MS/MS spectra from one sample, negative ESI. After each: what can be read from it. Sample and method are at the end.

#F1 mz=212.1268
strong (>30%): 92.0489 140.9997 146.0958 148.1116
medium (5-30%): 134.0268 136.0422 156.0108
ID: Neutral losses: CH2O2 + H2O to 148.1116. The spectrum may be mixed. Eluted at 2.8 min. CE 30.

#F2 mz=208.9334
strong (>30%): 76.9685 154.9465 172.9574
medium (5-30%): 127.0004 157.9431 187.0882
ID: Tentative composition C7H4Cl3O-. This scan alone may not settle the call. Eluted at 2.8 min. CE 30.

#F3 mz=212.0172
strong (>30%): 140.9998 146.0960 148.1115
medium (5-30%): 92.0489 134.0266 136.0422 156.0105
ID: No confident match or formula. The spectrum may be mixed. Eluted at 2.8 min. CE 30.

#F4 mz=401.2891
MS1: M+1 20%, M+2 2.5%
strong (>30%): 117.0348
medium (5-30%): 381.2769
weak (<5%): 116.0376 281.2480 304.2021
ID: The ion is C22H41O6-. This scan alone may not settle the call. Eluted at 2.8 min. CE 30.
Peaks: 117.0348 C8H5O- | 281.2480 C18H33O2-

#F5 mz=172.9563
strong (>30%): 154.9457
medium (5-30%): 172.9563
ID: Tentative composition C7H3Cl2O-. Possibly formed in the source. Eluted at 2.8 min. CE 30.

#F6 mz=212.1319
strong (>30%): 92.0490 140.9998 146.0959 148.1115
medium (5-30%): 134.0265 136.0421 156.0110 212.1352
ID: No annotation. The spectrum may be mixed. Eluted at 2.8 min. CE 30.

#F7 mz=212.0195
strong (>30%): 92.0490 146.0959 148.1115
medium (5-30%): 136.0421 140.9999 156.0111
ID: Unknown. The spectrum may be mixed. Eluted at 2.8 min. CE 30.

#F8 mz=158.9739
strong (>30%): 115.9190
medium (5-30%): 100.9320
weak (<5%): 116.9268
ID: Likely inorganic or metal-containing ion. Eluted at 2.9 min. CE 30.

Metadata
Instrument: Thermo Q Exactive Plus Orbitrap
Study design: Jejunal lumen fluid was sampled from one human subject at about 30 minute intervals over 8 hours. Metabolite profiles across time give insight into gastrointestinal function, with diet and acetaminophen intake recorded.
This injection: run type: pooled QC; method: CSH, negative mode; material: Jejunum
Project: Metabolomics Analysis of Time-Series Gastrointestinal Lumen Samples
